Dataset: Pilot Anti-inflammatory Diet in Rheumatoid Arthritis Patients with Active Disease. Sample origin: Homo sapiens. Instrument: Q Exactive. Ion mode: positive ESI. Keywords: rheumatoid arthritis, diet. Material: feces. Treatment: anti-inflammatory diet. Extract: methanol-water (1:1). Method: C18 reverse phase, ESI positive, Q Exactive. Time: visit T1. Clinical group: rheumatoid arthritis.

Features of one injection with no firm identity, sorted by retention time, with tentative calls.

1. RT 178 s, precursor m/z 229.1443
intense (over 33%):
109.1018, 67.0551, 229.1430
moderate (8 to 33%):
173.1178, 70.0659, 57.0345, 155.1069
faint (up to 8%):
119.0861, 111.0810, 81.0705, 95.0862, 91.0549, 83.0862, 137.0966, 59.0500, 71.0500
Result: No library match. Formula: undetermined. By mass alone: 173.1178 C9H17O3+, 155.1069 C9H15O2+, 111.0810 C7H11O+, 109.1018 C8H13+, 95.0862 C7H11+, 83.0862 C6H11+, 81.0705 C6H9+, 70.0659 C4H8N+, 67.0551 C5H7+. Commonly read as 70.0659 (proline immonium), though other structures fit.

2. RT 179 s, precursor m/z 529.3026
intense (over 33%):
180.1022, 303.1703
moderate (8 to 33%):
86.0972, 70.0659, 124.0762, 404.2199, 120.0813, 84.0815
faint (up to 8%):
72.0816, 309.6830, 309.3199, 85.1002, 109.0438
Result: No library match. Candidate ion formulas, none certain: C28H41N4O6+ (score 0.17, explains 82%). By mass alone: 124.0762 C7H10NO+, 120.0813 C8H10N+, 86.0972 C5H12N+, 84.0815 C5H10N+, 72.0816 C4H10N+, 70.0659 C4H8N+. Commonly read as 86.0972 (leucine or isoleucine immonium), though other structures fit.

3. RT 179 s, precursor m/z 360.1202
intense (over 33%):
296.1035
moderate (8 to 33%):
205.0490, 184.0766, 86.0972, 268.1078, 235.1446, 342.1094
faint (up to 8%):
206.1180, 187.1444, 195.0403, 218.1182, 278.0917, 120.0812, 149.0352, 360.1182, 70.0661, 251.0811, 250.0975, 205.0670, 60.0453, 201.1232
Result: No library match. Formula: undetermined. By mass alone: 120.0812 C8H10N+, 86.0972 C5H12N+.

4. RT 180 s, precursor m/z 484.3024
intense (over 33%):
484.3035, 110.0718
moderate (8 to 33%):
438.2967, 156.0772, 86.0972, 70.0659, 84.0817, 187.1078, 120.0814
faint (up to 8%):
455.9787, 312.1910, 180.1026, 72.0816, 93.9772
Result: Best ion formula, uncertain: C24H42N3O7+. This scan alone may not settle the call.
Annotated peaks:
- 70.0659 C4H8N+
- 72.0816 C4H10N+
- 84.0817 C5H10N+
- 86.0972 C5H12N+
- 110.0718 C5H8N3+
- 120.0814 C8H10N+
- 156.0772 C6H10N3O2+
- 180.1026 C10H14NO2+
- 187.1078 C8H15N2O3+
- 438.2967 C23H40N3O5+ loss of CH2O2
- 484.3035 precursor

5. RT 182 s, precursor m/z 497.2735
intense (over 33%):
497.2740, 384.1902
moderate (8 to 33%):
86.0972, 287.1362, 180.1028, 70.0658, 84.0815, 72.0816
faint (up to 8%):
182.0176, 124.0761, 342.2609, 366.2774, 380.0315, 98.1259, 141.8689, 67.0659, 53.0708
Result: Best ion formula, uncertain: C25H38N4NaO5+.
Annotated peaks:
- 70.0658 C4H8N+
- 72.0816 C4H10N+
- 84.0815 C5H10N+
- 86.0972 C5H12N+
- 124.0761 C7H10NO+
- 180.1028 C10H14NO2+
- 182.0176 C4H5N3NaO4+
- 287.1362 C11H19N4O5+
- 384.1902 C19H27N3NaO4+
- 497.2740 precursor

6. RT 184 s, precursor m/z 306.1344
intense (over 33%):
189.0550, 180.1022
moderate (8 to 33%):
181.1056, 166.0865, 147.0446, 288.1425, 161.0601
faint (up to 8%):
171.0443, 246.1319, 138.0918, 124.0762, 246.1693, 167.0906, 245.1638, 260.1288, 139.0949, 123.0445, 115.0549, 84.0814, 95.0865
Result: Best ion formula, uncertain: C16H20NO5+.
Annotated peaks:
- 123.0445 C7H7O2+
- 124.0762 C7H10NO+
- 138.0918 C8H12NO+
- 147.0446 C9H7O2+
- 161.0601 C10H9O2+
- 166.0865 C9H12NO2+
- 171.0443 C11H7O2+
- 180.1022 C10H14NO2+
- 189.0550 C11H9O3+
- 260.1288 C15H18NO3+ loss of CH2O2

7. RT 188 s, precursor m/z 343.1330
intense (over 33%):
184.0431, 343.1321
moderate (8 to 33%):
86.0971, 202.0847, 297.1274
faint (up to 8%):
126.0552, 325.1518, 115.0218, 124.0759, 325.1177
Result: Best ion formula, uncertain: C15H23N2O5S+.
Annotated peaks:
- 86.0971 C5H12N+
- 115.0218 C5H7OS+
- 126.0552 C6H8NO2+
- 184.0431 C8H10NO2S+
- 297.1274 C14H21N2O3S+ loss of CH2O2
- 343.1321 precursor

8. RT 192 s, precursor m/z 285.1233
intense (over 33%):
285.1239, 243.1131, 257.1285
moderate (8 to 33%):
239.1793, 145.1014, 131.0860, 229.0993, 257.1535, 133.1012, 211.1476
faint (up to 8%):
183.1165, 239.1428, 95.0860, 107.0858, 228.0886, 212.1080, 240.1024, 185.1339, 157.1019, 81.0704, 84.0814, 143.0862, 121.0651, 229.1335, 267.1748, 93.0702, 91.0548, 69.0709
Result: Best ion formula, uncertain: C16H17N2O3+.
Annotated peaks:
- 69.0709 C5H9+
- 81.0704 C6H9+
- 84.0814 C5H10N+
- 91.0548 C7H7+
- 93.0702 C7H9+
- 95.0860 C7H11+
- 107.0858 C8H11+
- 121.0651 C8H9O+
- 131.0860 C10H11+
- 133.1012 C10H13+
- 143.0862 C11H11+
- 145.1014 C11H13+
- 157.1019 C12H13+
- 185.1339 C14H17+ loss of C2N2O3
- 212.1080 C14H14NO+ loss of C2H3NO2
- 229.1335 C14H17N2O+ loss of C2O2
- 240.1024 C15H14NO2+ loss of CH3NO
- 243.1131 C14H15N2O2+ loss of C2H2O
- 257.1285 C15H17N2O2+ loss of CO
- 285.1239 precursor

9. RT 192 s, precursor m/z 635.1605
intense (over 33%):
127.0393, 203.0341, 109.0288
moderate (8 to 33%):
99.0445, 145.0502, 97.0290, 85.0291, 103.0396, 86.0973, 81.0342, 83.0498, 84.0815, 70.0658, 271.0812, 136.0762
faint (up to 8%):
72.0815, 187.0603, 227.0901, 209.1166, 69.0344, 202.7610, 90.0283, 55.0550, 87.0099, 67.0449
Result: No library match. Formula: undetermined. By mass alone: 145.0502 C6H9O4+, 136.0762 C8H10NO+, 127.0393 C6H7O3+, 109.0288 C6H5O2+, 103.0396 C4H7O3+, 99.0445 C5H7O2+, 97.0290 C5H5O2+, 86.0973 C5H12N+, 85.0291 C4H5O2+, 84.0815 C5H10N+, 83.0498 C5H7O+, 81.0342 C5H5O+, 72.0815 C4H10N+, 70.0658 C4H8N+, 69.0344 C4H5O+, 55.0550 C4H7+. Commonly read as 86.0973 (leucine or isoleucine immonium), though other structures fit.

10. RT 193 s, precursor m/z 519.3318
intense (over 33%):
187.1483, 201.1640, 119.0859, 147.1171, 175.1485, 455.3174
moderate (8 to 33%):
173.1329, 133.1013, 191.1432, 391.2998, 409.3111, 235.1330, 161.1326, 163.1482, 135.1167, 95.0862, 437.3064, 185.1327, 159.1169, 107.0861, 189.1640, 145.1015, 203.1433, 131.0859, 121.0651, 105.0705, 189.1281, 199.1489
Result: [M+H]+ of C30H46O7; probably CC1(C)CCC2(C(=O)O)CCC3(C)C(=CCC4C5(C)CC(O)C(O)C(C)(C(=O)O)C5CCC43C)C2C1O or a near isomer. Class: Prenol lipids.
Annotated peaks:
- 95.0862 C7H11+
- 105.0705 C8H9+
- 107.0861 C8H11+
- 119.0859 C9H11+
- 121.0651 C8H9O+
- 131.0859 C10H11+
- 133.1013 C10H13+
- 135.1167 C10H15+
- 145.1015 C11H13+
- 147.1171 C11H15+
- 159.1169 C12H15+
- 161.1326 C12H17+
- 163.1482 C12H19+
- 173.1329 C13H17+
- 175.1485 C13H19+
- 185.1327 C14H17+
- 187.1483 C14H19+
- 189.1281 C13H17O+
- 189.1640 C14H21+
- 191.1432 C13H19O+
- 199.1489 C15H19+
- 201.1640 C15H21+
- 203.1433 C14H19O+
- 235.1330 C14H19O3+
- 391.2998 C28H39O+
- 409.3111 C28H41O2+
- 437.3064 C29H41O3+ loss of CH6O4
- 455.3174 C29H43O4+ loss of CH2O2 + H2O

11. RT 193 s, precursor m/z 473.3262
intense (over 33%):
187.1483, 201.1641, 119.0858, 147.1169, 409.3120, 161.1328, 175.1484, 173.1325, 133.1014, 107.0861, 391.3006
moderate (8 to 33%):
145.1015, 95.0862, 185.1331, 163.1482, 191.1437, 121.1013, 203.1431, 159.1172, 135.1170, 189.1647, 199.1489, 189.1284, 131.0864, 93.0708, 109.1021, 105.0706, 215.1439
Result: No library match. Formula: undetermined. Mass differences fit CH2O2 + H2O to 409.3120. By mass alone: 173.1325 C13H17+, 163.1482 C12H19+, 161.1328 C12H17+, 159.1172 C12H15+, 147.1169 C11H15+, 145.1015 C11H13+, 135.1170 C10H15+, 133.1014 C10H13+, 131.0864 C10H11+, 121.1013 C9H13+, 119.0858 C9H11+, 109.1021 C8H13+, 107.0861 C8H11+, 105.0706 C8H9+, 95.0862 C7H11+, 93.0708 C7H9+.

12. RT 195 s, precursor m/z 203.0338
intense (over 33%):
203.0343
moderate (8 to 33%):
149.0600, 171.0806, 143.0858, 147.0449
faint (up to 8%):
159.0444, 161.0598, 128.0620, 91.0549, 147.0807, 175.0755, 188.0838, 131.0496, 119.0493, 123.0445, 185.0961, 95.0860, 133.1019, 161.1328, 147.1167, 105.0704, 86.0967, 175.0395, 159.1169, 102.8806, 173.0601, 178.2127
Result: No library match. Formula: undetermined. Mass differences fit CO2 to 159.0444. By mass alone: 123.0445 C7H7O2+, 91.0549 C7H7+. Commonly read as 91.0549 (benzyl or tropylium), though other structures fit.

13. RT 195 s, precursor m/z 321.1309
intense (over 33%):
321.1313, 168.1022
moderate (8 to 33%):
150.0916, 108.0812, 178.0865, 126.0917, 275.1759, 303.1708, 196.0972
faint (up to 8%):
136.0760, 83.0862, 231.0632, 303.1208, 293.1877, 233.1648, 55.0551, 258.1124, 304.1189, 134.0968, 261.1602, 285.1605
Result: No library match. Formula: undetermined. By mass alone: 150.0916 C9H12NO+, 136.0760 C8H10NO+, 126.0917 C7H12NO+, 108.0812 C7H10N+, 83.0862 C6H11+, 55.0551 C4H7+. Commonly read as 136.0760 (tyrosine immonium), though other structures fit.

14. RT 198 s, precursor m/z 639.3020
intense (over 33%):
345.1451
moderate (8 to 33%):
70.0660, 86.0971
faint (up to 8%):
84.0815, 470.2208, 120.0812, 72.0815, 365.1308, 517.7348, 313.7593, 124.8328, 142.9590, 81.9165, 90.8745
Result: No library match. Formula: undetermined. By mass alone: 120.0812 C8H10N+, 86.0971 C5H12N+, 84.0815 C5H10N+, 72.0815 C4H10N+, 70.0660 C4H8N+.

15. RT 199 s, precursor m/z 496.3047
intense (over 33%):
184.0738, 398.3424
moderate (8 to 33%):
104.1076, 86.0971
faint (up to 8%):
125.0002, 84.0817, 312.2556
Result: Probably PC 15:0, C23H46NO8P, as [M+H]+. This scan alone may not settle the call.
Annotated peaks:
- 86.0971 C5H12N+
- 104.1076 C5H14NO+
- 125.0002 C2H6O4P+
- 184.0738 C5H15NO4P+

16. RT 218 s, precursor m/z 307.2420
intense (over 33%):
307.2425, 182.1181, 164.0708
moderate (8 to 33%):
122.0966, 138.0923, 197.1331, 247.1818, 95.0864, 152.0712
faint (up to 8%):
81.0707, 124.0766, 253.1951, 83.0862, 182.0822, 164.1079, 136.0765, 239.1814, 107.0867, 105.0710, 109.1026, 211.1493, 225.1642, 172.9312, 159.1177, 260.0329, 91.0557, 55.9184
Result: Best ion formula, uncertain: C23H31+. Possibly formed in the source. Much of the strong signal is not assigned to this ion.

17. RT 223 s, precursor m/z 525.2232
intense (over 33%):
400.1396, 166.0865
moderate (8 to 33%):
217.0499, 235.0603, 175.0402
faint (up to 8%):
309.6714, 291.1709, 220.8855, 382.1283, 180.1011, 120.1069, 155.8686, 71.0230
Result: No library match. Candidate ion formulas, none certain: C28H33N2O8+ (score 0.49, explains 70%).

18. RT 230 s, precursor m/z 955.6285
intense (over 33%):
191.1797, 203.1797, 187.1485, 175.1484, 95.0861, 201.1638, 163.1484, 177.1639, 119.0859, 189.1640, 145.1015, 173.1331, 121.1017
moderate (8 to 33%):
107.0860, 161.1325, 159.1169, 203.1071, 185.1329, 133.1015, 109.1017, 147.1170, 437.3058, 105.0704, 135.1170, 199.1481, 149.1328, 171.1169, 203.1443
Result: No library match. Formula: undetermined. By mass alone: 173.1331 C13H17+, 171.1169 C13H15+, 163.1484 C12H19+, 161.1325 C12H17+, 159.1169 C12H15+, 149.1328 C11H17+, 147.1170 C11H15+, 145.1015 C11H13+, 135.1170 C10H15+, 133.1015 C10H13+, 121.1017 C9H13+, 119.0859 C9H11+, 109.1017 C8H13+, 107.0860 C8H11+, 105.0704 C8H9+, 95.0861 C7H11+.

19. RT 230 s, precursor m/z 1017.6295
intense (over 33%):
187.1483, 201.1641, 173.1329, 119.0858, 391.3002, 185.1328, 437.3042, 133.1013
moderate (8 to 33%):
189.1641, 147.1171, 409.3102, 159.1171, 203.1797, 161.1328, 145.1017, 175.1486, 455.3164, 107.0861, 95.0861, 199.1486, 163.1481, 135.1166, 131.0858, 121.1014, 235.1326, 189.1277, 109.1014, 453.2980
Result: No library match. Formula: undetermined. By mass alone: 173.1329 C13H17+, 163.1481 C12H19+, 161.1328 C12H17+, 159.1171 C12H15+, 147.1171 C11H15+, 145.1017 C11H13+, 133.1013 C10H13+, 131.0858 C10H11+, 121.1014 C9H13+, 119.0858 C9H11+, 109.1014 C8H13+, 107.0861 C8H11+, 95.0861 C7H11+.
